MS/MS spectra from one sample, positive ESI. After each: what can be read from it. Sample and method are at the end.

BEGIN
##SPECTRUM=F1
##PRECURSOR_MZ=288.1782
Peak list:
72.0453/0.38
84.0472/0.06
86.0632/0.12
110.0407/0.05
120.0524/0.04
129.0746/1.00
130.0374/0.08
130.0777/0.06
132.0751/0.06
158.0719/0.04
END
Likely magnesium adduct ion: MgC13H28O5+. It comes off at 130 s.

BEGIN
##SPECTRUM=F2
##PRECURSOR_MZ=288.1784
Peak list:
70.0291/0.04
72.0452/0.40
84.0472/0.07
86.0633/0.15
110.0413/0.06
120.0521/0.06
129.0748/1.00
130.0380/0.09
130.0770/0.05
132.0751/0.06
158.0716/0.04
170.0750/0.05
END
Likely magnesium adduct ion: MgC13H28O5+. It comes off at 131 s.

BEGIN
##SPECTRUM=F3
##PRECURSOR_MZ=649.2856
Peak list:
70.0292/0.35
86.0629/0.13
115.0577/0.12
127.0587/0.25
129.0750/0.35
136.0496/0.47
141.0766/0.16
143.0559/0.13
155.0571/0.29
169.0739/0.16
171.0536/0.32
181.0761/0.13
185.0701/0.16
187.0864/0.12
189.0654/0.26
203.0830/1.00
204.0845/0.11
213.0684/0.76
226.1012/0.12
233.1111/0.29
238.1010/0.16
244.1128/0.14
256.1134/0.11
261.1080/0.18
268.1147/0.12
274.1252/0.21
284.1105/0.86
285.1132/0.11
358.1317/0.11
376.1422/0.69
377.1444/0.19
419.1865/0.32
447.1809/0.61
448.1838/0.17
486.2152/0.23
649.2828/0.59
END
By mass alone: 141.0766 C5H9N4O+, 70.0292 C3H4NO+. It comes off at 134 s.

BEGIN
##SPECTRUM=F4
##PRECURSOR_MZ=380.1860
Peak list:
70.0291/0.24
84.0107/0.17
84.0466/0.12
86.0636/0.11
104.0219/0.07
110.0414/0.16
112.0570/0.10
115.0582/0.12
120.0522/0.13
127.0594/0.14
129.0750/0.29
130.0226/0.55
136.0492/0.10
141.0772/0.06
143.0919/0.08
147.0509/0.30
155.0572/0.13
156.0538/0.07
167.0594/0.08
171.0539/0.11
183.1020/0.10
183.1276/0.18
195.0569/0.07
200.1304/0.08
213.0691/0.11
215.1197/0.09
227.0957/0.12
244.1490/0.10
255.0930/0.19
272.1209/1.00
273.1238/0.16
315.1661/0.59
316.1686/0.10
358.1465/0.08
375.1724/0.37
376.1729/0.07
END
By mass alone: 141.0772 C5H9N4O+, 70.0291 C3H4NO+. It comes off at 135 s.

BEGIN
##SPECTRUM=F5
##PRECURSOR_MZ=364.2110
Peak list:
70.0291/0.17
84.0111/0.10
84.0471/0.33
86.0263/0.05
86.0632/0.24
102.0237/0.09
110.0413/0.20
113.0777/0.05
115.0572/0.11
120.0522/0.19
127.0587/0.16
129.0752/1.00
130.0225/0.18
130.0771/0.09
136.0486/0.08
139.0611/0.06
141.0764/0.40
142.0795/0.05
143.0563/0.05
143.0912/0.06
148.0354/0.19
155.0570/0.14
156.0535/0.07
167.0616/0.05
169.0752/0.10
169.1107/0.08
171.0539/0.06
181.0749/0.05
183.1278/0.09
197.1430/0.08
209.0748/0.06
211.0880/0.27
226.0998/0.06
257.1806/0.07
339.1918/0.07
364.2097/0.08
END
By mass alone: 139.0611 C5H7N4O+, 70.0291 C3H4NO+. It comes off at 135 s.

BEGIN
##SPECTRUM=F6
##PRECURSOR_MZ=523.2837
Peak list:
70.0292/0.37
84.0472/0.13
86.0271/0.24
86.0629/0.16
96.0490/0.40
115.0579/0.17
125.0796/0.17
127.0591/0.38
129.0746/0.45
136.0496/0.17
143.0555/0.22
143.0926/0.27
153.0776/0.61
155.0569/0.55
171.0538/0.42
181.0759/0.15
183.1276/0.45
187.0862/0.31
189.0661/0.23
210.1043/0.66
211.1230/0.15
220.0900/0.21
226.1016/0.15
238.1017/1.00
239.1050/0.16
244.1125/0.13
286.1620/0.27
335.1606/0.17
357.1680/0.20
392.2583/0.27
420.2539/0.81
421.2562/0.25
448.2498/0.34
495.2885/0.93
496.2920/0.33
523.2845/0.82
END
Neutral losses: CO to 495.2885, C2H5NO2 to 448.2498. By mass alone: 143.0926 C5H11N4O+, 70.0292 C3H4NO+. It comes off at 136 s.

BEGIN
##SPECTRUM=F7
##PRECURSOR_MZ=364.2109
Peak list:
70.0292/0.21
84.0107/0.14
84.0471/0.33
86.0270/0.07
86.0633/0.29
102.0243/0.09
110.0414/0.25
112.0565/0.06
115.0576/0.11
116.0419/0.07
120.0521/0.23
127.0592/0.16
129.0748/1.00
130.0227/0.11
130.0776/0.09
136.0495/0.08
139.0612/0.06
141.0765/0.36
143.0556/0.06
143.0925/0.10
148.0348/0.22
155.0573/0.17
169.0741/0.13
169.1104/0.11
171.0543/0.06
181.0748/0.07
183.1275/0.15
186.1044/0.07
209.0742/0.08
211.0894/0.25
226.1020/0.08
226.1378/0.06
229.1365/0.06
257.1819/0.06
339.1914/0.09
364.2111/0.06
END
By mass alone: 143.0925 C5H11N4O+, 139.0612 C5H7N4O+, 70.0292 C3H4NO+. It comes off at 137 s.

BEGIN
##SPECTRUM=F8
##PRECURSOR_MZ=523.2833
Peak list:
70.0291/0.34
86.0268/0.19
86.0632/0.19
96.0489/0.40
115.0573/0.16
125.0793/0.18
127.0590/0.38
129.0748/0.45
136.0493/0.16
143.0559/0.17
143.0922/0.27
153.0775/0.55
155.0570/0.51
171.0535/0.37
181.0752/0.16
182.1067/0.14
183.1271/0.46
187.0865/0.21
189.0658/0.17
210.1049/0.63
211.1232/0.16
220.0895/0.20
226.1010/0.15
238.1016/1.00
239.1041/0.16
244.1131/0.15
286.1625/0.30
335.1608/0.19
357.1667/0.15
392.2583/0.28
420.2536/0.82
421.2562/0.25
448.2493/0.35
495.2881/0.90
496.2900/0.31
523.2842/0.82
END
Neutral losses: CO to 495.2881, C2H5NO2 to 448.2493. By mass alone: 153.0775 C6H9N4O+, 143.0922 C5H11N4O+, 70.0291 C3H4NO+. It comes off at 139 s.

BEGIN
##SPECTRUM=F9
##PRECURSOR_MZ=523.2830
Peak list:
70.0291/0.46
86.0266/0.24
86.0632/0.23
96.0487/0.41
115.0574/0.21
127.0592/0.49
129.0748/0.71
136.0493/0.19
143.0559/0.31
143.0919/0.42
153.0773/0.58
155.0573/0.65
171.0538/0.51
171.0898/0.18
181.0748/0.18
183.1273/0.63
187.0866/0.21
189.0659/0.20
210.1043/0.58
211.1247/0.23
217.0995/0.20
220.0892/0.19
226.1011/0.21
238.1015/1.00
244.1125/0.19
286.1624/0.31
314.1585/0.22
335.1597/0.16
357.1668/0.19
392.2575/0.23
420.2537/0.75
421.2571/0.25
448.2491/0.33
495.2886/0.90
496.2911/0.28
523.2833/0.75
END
Neutral losses: C2H5NO2 to 448.2491. By mass alone: 153.0773 C6H9N4O+, 70.0291 C3H4NO+. It comes off at 140 s.

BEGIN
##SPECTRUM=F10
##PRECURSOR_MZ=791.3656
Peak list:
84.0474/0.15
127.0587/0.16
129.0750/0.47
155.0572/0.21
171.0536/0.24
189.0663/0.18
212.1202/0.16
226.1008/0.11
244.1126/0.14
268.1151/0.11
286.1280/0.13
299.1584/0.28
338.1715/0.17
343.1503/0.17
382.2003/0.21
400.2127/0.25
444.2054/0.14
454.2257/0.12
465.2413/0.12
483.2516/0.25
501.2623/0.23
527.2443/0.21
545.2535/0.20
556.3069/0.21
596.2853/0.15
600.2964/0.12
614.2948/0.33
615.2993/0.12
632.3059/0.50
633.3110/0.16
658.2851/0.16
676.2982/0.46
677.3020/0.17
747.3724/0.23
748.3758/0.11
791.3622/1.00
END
Neutral losses: CO2 to 747.3724. It comes off at 140 s.

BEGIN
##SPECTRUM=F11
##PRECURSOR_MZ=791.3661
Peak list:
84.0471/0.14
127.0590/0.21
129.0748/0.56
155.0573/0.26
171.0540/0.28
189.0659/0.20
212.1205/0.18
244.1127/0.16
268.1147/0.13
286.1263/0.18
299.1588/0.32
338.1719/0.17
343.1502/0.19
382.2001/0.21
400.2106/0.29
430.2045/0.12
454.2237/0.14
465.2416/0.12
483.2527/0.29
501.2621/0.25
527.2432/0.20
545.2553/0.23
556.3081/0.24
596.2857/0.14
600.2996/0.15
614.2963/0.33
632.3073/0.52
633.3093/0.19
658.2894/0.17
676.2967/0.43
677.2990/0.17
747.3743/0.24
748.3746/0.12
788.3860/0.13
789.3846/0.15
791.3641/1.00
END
Neutral losses: CO2 to 747.3743. It comes off at 142 s.

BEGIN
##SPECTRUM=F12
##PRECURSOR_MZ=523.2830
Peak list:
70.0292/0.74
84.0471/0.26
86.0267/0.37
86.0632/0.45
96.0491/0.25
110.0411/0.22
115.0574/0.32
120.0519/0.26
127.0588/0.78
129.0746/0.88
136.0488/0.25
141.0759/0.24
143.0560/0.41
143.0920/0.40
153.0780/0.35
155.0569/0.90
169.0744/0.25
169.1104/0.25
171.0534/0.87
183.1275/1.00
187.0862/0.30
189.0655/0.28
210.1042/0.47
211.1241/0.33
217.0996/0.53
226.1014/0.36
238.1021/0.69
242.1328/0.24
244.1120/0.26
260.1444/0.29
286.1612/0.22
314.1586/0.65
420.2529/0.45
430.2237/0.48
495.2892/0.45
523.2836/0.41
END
By mass alone: 70.0292 C3H4NO+. It comes off at 142 s.

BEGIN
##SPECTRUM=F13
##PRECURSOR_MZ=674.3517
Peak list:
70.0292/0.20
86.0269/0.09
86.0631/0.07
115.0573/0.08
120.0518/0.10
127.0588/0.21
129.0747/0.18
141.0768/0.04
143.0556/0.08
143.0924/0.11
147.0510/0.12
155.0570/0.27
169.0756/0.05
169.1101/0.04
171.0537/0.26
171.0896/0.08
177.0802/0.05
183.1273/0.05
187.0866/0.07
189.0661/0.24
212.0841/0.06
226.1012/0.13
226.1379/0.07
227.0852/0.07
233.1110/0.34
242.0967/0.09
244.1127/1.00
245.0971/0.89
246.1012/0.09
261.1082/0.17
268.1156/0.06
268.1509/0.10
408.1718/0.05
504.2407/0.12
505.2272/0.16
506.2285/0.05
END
By mass alone: 143.0924 C5H11N4O+, 70.0292 C3H4NO+. It comes off at 153 s.

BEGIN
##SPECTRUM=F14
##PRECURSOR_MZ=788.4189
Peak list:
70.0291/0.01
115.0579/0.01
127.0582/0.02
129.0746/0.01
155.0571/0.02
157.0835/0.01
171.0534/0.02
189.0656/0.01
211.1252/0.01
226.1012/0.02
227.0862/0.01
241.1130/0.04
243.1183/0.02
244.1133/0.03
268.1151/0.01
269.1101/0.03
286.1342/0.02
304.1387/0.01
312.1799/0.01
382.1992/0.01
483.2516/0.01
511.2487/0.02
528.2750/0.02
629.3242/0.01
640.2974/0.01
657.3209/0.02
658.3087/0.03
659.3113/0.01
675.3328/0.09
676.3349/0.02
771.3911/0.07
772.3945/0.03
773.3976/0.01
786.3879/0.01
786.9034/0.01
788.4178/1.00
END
Neutral losses: NH3 to 771.3911. By mass alone: 70.0291 C3H4NO+. It comes off at 154 s.

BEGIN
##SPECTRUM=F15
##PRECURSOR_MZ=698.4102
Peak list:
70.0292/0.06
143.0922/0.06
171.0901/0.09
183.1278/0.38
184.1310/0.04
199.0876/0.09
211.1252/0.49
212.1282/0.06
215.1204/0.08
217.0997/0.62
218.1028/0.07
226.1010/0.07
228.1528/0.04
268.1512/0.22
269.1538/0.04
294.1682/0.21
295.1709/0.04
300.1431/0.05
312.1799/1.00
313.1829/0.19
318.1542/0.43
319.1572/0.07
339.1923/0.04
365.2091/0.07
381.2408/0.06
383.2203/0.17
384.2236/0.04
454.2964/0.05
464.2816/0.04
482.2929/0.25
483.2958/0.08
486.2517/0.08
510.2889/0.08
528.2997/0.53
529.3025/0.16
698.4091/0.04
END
By mass alone: 143.0922 C5H11N4O+, 70.0292 C3H4NO+. It comes off at 156 s.

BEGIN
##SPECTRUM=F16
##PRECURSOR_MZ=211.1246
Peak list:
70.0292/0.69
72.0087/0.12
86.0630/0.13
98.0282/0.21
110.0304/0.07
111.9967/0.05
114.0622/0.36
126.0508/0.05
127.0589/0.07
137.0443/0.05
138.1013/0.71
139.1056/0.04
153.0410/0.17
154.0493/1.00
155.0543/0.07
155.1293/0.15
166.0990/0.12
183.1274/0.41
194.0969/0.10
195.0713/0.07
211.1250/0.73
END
Neutral losses: NH3 to 194.0969. It comes off at 160 s.

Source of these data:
Organism: Staphylococcus sp.
Mass spectrometer: impact HD
Study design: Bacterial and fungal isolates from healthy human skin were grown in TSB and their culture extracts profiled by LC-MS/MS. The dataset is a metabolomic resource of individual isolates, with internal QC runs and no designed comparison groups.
Material: culture extract of skin isolate
Medium: TSB
Extract: SPE HLB, 100% MeOH elution
Setting: human skin isolate
Data set: Human Skin Microbiome Isolates
Tags: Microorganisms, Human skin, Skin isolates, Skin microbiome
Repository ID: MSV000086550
